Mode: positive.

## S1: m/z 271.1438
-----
106.065 ... 35 (C7H8N+ loss of C9H11NO2)
108.079 ... 19
119.071 ... 23
154.064 ... 21 (C11H8N+ loss of C5H11NO2)
155.067 ... 25
155.083 ... 20
156.078 ... 26
165.067 ... 26
167.073 ... 25 (C12H9N+•)
168.082 ... 24
169.088 ... 74 (C12H11N+•)
170.095 ... 22 (C12H12N+ loss of C4H7NO2)
182.094 ... 48
183.103 ... 100 (C13H13N+•)
185.105 ... 21
192.081 ... 18 (C14H10N+ loss of C2H9NO2)
193.088 ... 39 (C14H11N+•)
198.083 ... 34
198.127 ... 19 (C14H16N+ loss of C2H3NO2)
199.086 ... 32 (C12H11N2O+ loss of C4H8O)
206.095 ... 20 (C15H12N+ loss of CH7NO2)
214.109 ... 20 (C13H14N2O+•)
-----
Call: Ion C16H19N2O2+, likely [M+H]+ of C16H18N2O2; structure open. tR 1.1 min.

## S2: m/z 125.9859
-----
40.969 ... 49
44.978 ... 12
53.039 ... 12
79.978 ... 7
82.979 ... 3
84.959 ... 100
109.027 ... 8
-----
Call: Reads as inorganic or metal-containing ion. tR 1.1 min.

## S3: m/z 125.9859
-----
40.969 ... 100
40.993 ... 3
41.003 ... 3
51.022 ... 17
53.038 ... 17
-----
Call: Reads as inorganic or metal-containing ion. A better scan would help confirm this. tR 1.1 min.

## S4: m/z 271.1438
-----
106.063 ... 14
141.070 ... 28 (C11H9+ loss of C5H10N2O2)
143.075 ... 14
146.096 ... 13 (C10H12N+ loss of C6H7NO2)
154.064 ... 17 (C11H8N+ loss of C5H11NO2)
156.089 ... 19
165.071 ... 25
166.077 ... 33 (C13H10+•)
168.080 ... 79 (C12H10N+ loss of C4H9NO2)
169.088 ... 100 (C12H11N+•)
178.064 ... 18 (C13H8N+ loss of C3H11NO2)
182.095 ... 38 (C13H12N+ loss of C3H7NO2)
183.104 ... 56 (C13H13N+•)
184.074 ... 23 (C12H10NO+ loss of C4H9NO)
192.080 ... 23 (C14H10N+ loss of C2H9NO2)
193.087 ... 26 (C14H11N+•)
197.086 ... 12
198.128 ... 32 (C14H16N+ loss of C2H3NO2)
199.087 ... 26 (C12H11N2O+ loss of C4H8O)
211.100 ... 22 (C14H13NO+•)
224.070 ... 18
241.097 ... 23 (C14H13N2O2+ loss of C2H6)
-----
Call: Ion C16H19N2O2+, likely [M+H]+ of C16H18N2O2; structure open. tR 1.1 min.
Ranked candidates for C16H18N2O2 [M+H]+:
clavicipitic acid, CC(C)=CC1NC(C(=O)O)Cc2c[nH]c3cccc1c23 (0.07)
COC(=O)C1CNC2Cc3c[nH]c4cccc(c34)C2C1 (0.06)
CN1CC(C(=O)O)CC2c3cccc4[nH]cc(c34)CC21 (0.04)
none of these (0.83)

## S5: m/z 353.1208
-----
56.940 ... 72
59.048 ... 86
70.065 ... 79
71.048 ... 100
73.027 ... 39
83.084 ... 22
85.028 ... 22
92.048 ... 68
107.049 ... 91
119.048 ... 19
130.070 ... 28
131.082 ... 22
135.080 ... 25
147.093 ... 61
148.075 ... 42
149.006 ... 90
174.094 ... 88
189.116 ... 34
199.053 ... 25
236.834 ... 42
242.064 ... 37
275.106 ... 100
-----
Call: Small ions: 85.028 C4H5O2+, 83.084 C6H11+, 73.027 C3H5O2+, 70.065 C4H8N+, 59.048 C3H7O+. Possible markers: 70.065 (proline immonium). No confident formula. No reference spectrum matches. tR 1.1 min.

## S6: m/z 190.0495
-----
144.044 ... 100 (C9H6NO+ loss of CH2O2)
144.103 ... 4
162.055 ... 4
172.039 ... 41 (C10H6NO2+ loss of H2O)
190.050 ... 65 (precursor)
-----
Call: [M+H]+ of C10H7NO3, probably Kynurenic acid, O=C(O)c1cc(=O)c2ccccc2[nH]1. tR 1.1 min.
Ranked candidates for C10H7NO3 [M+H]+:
Kynurenic acid, O=C(O)c1cc(=O)c2ccccc2[nH]1 (0.78)
8-hydroxy-2-quinolinecarboxylic acid, O=C(O)c1ccc2cccc(O)c2n1 (0.04)
none of these (0.18)

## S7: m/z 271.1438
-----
44.048 ... 29
81.069 ... 34 (C6H9+ loss of C10H10N2O2)
84.959 ... 39
110.975 ... 33
138.054 ... 32 (C7H8NO2+ loss of C9H11N)
146.058 ... 30
156.077 ... 68
168.078 ... 41
169.086 ... 49
170.095 ... 53 (C12H12N+ loss of C4H7NO2)
171.103 ... 30 (C12H13N+•)
182.059 ... 76 (C12H8NO+ loss of C4H11NO)
182.097 ... 38
183.070 ... 31
183.103 ... 100 (C13H13N+•)
185.082 ... 40 (C12H11NO+•)
186.092 ... 33
193.087 ... 71 (C14H11N+•)
197.083 ... 44 (C13H11NO+•)
210.092 ... 30
210.113 ... 34 (C14H14N2+•)
223.085 ... 35 (C14H11N2O+ loss of C2H8O)
-----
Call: Ion formula probably C16H19N2O2+. tR 1.1 min.
Ranked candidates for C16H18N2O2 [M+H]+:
CN1CC(C(=O)O)CC2c3cccc4[nH]cc(c34)CC21 (0.05)
COC(=O)C1CNC2Cc3c[nH]c4cccc(c34)C2C1 (0.04)
clavicipitic acid, CC(C)=CC1NC(C(=O)O)Cc2c[nH]c3cccc1c23 (0.04)
none of these (0.87)

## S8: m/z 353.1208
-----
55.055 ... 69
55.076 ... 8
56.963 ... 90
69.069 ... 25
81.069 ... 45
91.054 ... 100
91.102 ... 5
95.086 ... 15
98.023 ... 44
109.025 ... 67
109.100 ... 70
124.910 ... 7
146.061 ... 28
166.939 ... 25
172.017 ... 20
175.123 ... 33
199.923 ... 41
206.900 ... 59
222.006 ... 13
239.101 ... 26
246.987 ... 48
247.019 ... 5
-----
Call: Ion formula probably C15H22NaO8+. tR 1.2 min.

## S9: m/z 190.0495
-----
144.044 ... 100 (C9H6NO+ loss of CH2O2)
144.103 ... 3
172.039 ... 44 (C10H6NO2+ loss of H2O)
173.043 ... 3
190.050 ... 79 (precursor)
-----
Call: [M+H]+ of C10H7NO3, probably Kynurenic acid, O=C(O)c1cc(=O)c2ccccc2[nH]1. tR 1.2 min.
Ranked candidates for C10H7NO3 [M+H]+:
Kynurenic acid, O=C(O)c1cc(=O)c2ccccc2[nH]1 (0.78)
8-hydroxy-2-quinolinecarboxylic acid, O=C(O)c1ccc2cccc(O)c2n1 (0.04)
none of these (0.18)

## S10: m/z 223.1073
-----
41.039 ... 10 (C3H5+ loss of C8H10N2O3)
43.017 ... 45 (C2H3O+ loss of C9H12N2O2)
44.050 ... 15 (C2H6N+ loss of C9H9NO3)
45.033 ... 59 (C2H5O+ loss of C9H10N2O2)
56.964 ... 16
58.960 ... 10
65.038 ... 100 (C5H5+ loss of C6H10N2O3)
66.033 ... 13 (C4H4N+ loss of C7H11NO3)
67.053 ... 13 (C5H7+ loss of C6H8N2O3)
69.034 ... 30 (C4H5O+ loss of C7H10N2O2)
82.029 ... 14 (C4H4NO+ loss of C7H11NO2)
91.054 ... 18 (C7H7+ loss of C4H8N2O3)
92.050 ... 84 (C6H6N+ loss of C5H9NO3)
94.064 ... 13 (C6H8N+ loss of C5H7NO3)
95.047 ... 15
98.992 ... 16
118.065 ... 21 (C8H8N+ loss of C3H7NO3)
120.047 ... 15
121.074 ... 12
128.873 ... 9
137.069 ... 13 (C7H9N2O+ loss of C4H6O2)
148.076 ... 14 (C9H10NO+ loss of C2H5NO2)
-----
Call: Ion C11H15N2O3+, likely [M+H]+ of C11H14N2O3; structure open. tR 1.2 min.

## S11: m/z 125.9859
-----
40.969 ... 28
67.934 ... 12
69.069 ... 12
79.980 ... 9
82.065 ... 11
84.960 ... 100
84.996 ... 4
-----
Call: Reads as inorganic or metal-containing ion. A better scan would help confirm this. tR 1.2 min.

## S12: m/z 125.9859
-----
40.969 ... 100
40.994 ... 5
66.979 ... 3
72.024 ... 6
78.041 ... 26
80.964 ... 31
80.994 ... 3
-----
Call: Reads as inorganic or metal-containing ion. A better scan would help confirm this. tR 1.2 min.

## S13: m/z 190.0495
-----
144.044 ... 100 (C9H6NO+ loss of CH2O2)
144.103 ... 4
172.039 ... 40 (C10H6NO2+ loss of H2O)
190.050 ... 77 (precursor)
-----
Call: [M+H]+ of C10H7NO3, probably Kynurenic acid, O=C(O)c1cc(=O)c2ccccc2[nH]1. tR 1.2 min.
Ranked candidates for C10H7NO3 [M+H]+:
Kynurenic acid, O=C(O)c1cc(=O)c2ccccc2[nH]1 (0.78)
8-hydroxy-2-quinolinecarboxylic acid, O=C(O)c1ccc2cccc(O)c2n1 (0.04)
none of these (0.18)

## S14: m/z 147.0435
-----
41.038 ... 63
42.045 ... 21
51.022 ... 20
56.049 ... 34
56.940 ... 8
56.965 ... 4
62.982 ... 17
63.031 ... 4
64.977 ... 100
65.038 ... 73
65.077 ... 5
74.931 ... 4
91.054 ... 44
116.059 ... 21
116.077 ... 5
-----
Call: Ion formula C9H7O2+; adduct and structure open. A better scan would help confirm this. tR 1.2 min.

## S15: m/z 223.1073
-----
41.038 ... 53 (C3H5+ loss of C8H10N2O3)
45.033 ... 53 (C2H5O+ loss of C9H10N2O2)
64.969 ... 11
65.038 ... 47 (C5H5+ loss of C6H10N2O3)
66.984 ... 19
67.053 ... 25
69.033 ... 47 (C4H5O+ loss of C7H10N2O2)
77.038 ... 19 (C6H5+ loss of C5H10N2O3)
78.033 ... 14 (C5H4N+ loss of C6H11NO3)
80.048 ... 46 (C5H6N+ loss of C6H9NO3)
80.964 ... 21
81.056 ... 22
86.059 ... 13 (C4H8NO+ loss of C7H7NO2)
87.044 ... 14 (C4H7O2+ loss of C7H8N2O)
91.053 ... 39 (C7H7+ loss of C4H8N2O3)
92.050 ... 100 (C6H6N+ loss of C5H9NO3)
97.967 ... 16
99.934 ... 20
106.065 ... 19 (C7H8N+ loss of C4H7NO3)
108.067 ... 20
116.062 ... 15 (C9H8+•)
131.059 ... 14
-----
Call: Ion C11H15N2O3+, likely [M+H]+ of C11H14N2O3; structure open. tR 1.3 min.

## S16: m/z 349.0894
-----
53.039 ... 3 (C4H5+)
93.069 ... 2 (C7H9+)
122.025 ... 2
127.037 ... 3 (C6H7O3+)
157.105 ... 1
177.033 ... 1
178.146 ... 1
185.043 ... 12
186.096 ... 1
187.037 ... 17 (C9H8NaO3+ loss of C6H10O5)
187.112 ... 1
217.037 ... 1
228.121 ... 1
235.072 ... 2
266.030 ... 1
277.144 ... 2
291.034 ... 1
299.012 ... 2
306.070 ... 2
314.123 ... 1
317.149 ... 2
349.089 ... 100 (precursor)
-----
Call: Ion C15H18NaO8+, likely [M+Na]+ of C15H18O8; structure open. tR 1.3 min.
Ranked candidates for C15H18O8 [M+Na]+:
O=C(O)C=Cc1ccccc1OC1OC(CO)C(O)C(O)C1O (0.18)
none of these (0.82)

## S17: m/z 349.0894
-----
41.038 ... 51 (C3H5+)
69.032 ... 15 (C2H6NaO+)
99.062 ... 18
102.970 ... 10
119.091 ... 12
130.049 ... 26
147.118 ... 20 (C11H15+)
151.110 ... 22
161.095 ... 14 (C11H13O+ loss of C4H5NaO7)
164.070 ... 10
185.042 ... 64 (C6H10NaO5+ loss of C9H8O3)
185.094 ... 10 (C11H14NaO+ loss of C4H4O7)
187.036 ... 79 (C9H8NaO3+ loss of C6H10O5)
200.127 ... 19
229.040 ... 14
235.142 ... 17
255.053 ... 26
260.947 ... 12
290.098 ... 11
294.836 ... 10
339.113 ... 13
349.090 ... 100 (precursor)
-----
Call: Ion C15H18NaO8+, likely [M+Na]+ of C15H18O8; structure open. tR 1.3 min.

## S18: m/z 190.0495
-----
144.044 ... 100 (C9H6NO+ loss of CH2O2)
144.103 ... 4
172.039 ... 27 (C10H6NO2+ loss of H2O)
190.050 ... 61 (precursor)
-----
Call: [M+H]+ of C10H7NO3, probably Kynurenic acid, O=C(O)c1cc(=O)c2ccccc2[nH]1. tR 1.3 min.
Ranked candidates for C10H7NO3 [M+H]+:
Kynurenic acid, O=C(O)c1cc(=O)c2ccccc2[nH]1 (0.78)
8-hydroxy-2-quinolinecarboxylic acid, O=C(O)c1ccc2cccc(O)c2n1 (0.04)
none of these (0.18)

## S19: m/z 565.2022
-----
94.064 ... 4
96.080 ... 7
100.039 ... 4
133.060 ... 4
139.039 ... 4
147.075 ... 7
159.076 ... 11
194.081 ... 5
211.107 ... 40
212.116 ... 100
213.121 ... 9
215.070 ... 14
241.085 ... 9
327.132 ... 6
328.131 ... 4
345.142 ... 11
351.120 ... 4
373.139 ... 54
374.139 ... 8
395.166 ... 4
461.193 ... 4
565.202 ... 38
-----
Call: Small ions: 147.075 C5H11N2O3+, 96.080 C6H10N+. Formula candidates: C26H33N2O12+ (100% of fragment height). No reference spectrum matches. tR 1.4 min.

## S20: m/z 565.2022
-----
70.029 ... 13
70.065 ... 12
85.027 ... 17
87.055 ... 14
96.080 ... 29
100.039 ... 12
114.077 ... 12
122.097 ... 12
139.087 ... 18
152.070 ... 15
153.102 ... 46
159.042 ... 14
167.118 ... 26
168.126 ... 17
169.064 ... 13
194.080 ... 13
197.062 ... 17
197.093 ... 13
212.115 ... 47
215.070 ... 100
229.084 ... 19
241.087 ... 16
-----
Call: Small ions: 167.118 C9H15N2O+, 100.039 C4H6NO2+, 96.080 C6H10N+, 87.055 C3H7N2O+, 70.065 C4H8N+, 70.029 C3H4NO+. No confident formula. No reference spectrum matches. tR 1.4 min.

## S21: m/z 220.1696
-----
45.033 ... 20 (C2H5O+ loss of C12H17N)
91.053 ... 4 (C7H7+ loss of C7H15NO)
117.057 ... 9
118.065 ... 100 (C8H8N+ loss of C6H14O)
118.105 ... 4
119.071 ... 3
130.065 ... 11
131.072 ... 6
132.080 ... 26 (C9H10N+ loss of C5H12O)
144.080 ... 10
146.096 ... 23 (C10H12N+ loss of C4H10O)
162.091 ... 12 (C10H12NO+ loss of C4H10)
176.106 ... 5 (C11H14NO+ loss of C3H8)
176.143 ... 7 (C12H18N+ loss of C2H4O)
190.123 ... 7 (C12H16NO+ loss of C2H6)
-----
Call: Ion C14H22NO+, likely [M+H]+ of C14H21NO; structure open. tR 1.4 min.

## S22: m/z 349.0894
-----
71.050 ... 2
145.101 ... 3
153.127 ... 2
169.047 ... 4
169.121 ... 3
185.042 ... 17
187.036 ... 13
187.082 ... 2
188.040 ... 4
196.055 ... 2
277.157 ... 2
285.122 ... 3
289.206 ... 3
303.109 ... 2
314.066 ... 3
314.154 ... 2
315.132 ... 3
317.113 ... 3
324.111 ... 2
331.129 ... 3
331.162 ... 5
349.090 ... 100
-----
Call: Ion C15H18NaO8+, likely [M+Na]+ of C15H18O8; structure open. tR 1.4 min.

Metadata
Source: Thapsia garganica
Preparation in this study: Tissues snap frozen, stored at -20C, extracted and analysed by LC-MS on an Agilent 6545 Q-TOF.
Study: Thapsia Chemical Defense
Tags: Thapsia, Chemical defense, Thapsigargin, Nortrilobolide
